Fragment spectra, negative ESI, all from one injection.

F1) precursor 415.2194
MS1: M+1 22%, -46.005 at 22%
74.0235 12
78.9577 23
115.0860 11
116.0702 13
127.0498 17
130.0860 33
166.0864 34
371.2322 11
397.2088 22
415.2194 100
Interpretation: Losses from the precursor: H2O to 397.2088. Composition C18H31N4O7-; not identified further. Class: Polypeptides. This scan alone may not settle the call. Eluted at 5.5 min. Energy setting: 40.

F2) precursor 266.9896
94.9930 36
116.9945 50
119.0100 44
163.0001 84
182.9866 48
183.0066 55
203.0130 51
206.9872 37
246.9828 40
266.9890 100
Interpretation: Losses from the precursor: HF to 246.9828. Ion formula probably C7H2F7O3-. Another ion of the same compound would help confirm this. The spectrum may be mixed. Eluted at 5.5 min. Energy setting: 40.

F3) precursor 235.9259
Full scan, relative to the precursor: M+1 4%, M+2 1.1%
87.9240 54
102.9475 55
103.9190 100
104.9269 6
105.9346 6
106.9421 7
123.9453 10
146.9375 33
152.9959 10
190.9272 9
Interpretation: Likely inorganic or metal-containing ion. Eluted at 5.5 min. Energy setting: 40.

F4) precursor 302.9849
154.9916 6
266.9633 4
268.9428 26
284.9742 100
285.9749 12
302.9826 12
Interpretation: Likely inorganic or metal-containing ion. Eluted at 5.5 min. Energy setting: 40.

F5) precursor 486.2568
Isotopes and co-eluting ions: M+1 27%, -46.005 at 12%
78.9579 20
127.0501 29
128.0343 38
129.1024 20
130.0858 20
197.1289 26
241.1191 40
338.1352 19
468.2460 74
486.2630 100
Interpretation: Losses from the precursor: H2O to 468.2460. Ranked ion formulas (unconfirmed): C26H36N3O6-, score 0.13. Eluted at 5.5 min. Energy setting: 40.

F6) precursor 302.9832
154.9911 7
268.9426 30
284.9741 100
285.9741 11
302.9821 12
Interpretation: Likely inorganic or metal-containing ion. The spectrum may be mixed. Eluted at 5.5 min. Energy setting: 40.

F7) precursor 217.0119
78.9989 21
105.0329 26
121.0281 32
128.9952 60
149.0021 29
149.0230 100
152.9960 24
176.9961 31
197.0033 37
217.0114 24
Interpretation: Ion formula probably C9H6NaO5-. Another ion of the same compound would help confirm this. The spectrum may be mixed. Eluted at 5.5 min. Energy setting: 40.

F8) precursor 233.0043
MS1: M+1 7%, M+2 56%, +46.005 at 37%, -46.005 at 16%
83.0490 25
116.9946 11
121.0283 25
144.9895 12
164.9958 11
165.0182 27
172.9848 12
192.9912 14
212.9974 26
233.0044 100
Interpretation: Losses from the precursor: HF to 212.9974. Eluted at 5.5 min. Energy setting: 40.

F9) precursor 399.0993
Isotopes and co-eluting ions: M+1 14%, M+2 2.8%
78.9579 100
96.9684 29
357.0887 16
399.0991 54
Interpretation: Losses from the precursor: C2H2O to 357.0887. Tentatively S-acetylphosphopantotheine, CC(=O)SCCNC(=O)CCNC(=O)C(O)C(C)(C)COP(=O)(O)O or a related isomer (C13H25N2O8PS, [M-H]-). Class: Carboxylic acids and derivatives. Eluted at 5.5 min. Energy setting: 40.
Structure candidates for C13H25N2O8PS [M-H]-, most likely first: S-acetylphosphopantotheine, CC(=O)SCCNC(=O)CCNC(=O)C(O)C(C)(C)COP(=O)(O)O: 0.38 | none of these: 0.62

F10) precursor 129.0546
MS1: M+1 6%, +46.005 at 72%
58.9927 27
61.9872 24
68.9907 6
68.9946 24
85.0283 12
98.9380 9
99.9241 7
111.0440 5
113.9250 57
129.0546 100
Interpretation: Ion formula probably C6H9O3-. Another ion of the same compound would help confirm this. Eluted at 5.5 min. Energy setting: 40.

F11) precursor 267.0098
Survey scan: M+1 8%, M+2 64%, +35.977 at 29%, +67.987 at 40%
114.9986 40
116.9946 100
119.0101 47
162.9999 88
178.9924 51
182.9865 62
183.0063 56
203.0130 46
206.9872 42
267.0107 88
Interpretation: Losses from the precursor: C2H4O2 to 206.9872. Ion formula probably C7H5F6O4-. Eluted at 5.5 min. Energy setting: 40.

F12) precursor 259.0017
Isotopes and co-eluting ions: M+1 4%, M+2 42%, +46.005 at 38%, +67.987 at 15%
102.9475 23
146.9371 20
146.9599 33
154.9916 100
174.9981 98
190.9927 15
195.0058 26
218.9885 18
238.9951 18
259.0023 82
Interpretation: Losses from the precursor: HF to 238.9951. Ion formula probably C6H4F7O3-. The selected precursor is its M+2 isotope peak. Eluted at 5.5 min. Energy setting: 40.

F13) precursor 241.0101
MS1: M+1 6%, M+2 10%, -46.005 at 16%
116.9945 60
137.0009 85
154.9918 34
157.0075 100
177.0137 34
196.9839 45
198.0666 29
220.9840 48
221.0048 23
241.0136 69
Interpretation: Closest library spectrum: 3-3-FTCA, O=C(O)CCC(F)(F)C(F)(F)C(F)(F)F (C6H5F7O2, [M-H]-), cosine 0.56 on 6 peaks; too weak to name it. Eluted at 5.5 min. Energy setting: 40.

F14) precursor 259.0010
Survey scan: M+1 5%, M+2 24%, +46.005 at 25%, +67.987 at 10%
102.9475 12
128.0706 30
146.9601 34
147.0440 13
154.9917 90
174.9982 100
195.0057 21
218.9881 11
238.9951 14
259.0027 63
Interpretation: Losses from the precursor: HF to 238.9951. Ion formula probably C6H4F7O3-. The selected precursor is its M+2 isotope peak. Eluted at 5.5 min. Energy setting: 40.

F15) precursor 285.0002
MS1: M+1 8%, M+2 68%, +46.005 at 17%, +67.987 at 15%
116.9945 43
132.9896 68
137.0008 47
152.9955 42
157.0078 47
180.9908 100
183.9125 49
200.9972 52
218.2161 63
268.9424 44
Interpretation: No annotation. Eluted at 5.5 min. Energy setting: 40.

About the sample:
Sample origin: Edwardsiella tarda
Instrument: Agilent 6470A
Run details: treatment: control (no arginine); medium: M9 minimal medium; time: 5 h; material: Bacterial cells; strain: ATCC 15947; sample source: Wild-type
Dataset: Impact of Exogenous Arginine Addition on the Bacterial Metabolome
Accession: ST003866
